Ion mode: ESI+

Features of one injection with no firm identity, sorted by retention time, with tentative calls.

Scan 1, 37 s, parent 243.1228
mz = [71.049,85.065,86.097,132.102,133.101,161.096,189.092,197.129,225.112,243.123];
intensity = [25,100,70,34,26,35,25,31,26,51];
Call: Mass differences fit H2O to 225.112, 3 H2O to 189.092. Low-mass fragments fit 133.101 C10H13+, 132.102 C6H14NO2+, 86.097 C5H12N+, 85.065 C5H9O+, 71.049 C4H7O+. Often a marker: 86.097 (leucine or isoleucine immonium); isomers are possible.

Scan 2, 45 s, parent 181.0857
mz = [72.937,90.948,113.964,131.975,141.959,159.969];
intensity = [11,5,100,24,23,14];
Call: Best ion formula, uncertain: C10H13O3+. Some main peaks are unassigned, so the spectrum may be mixed.

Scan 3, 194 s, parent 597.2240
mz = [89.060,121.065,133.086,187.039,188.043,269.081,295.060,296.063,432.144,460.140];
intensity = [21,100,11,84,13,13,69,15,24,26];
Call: Tentatively Cannabisin B, O=C(NCCc1ccc(O)cc1)C1=Cc2cc(O)c(O)cc2C(c2ccc(O)c(O)c2)C1C(=O)NCCc1ccc(O)cc1 (C34H32N2O8, [M+H]+). Estimated probability 0.50.
Peaks: 121.065 C8H9O+; 187.039 C11H7O3+; 269.081 C16H13O4+; 295.060 C17H11O5+; 432.144 C25H22NO6+ (C9H11NO2 lost); 460.140 C26H22NO7+ (C8H11NO lost)
Possible structures for C34H32N2O8 [M+H]+ (probability): 0.50 Cannabisin B, O=C(NCCc1ccc(O)cc1)C1=Cc2cc(O)c(O)cc2C(c2ccc(O)c(O)c2)C1C(=O)NCCc1ccc(O)cc1; 0.05 O=C(C=C1c2ccc(O)c(O)c2C(c2ccc(O)c(O)c2)C1C(=O)NCCc1ccc(O)cc1)NCCc1ccc(O)cc1; 0.04 O=C(C=C1c2cc(O)c(O)cc2C(c2ccc(O)c(O)c2)C1C(=O)NCCc1ccc(O)cc1)NCCc1ccc(O)cc1; 0.03 O=C(NCCc1ccc(O)cc1)C1C(=Cc2ccc(O)c(O)c2)C(=O)N(CCc2ccc(O)cc2)C1c1ccc(O)c(O)c1; 0.38 none of these
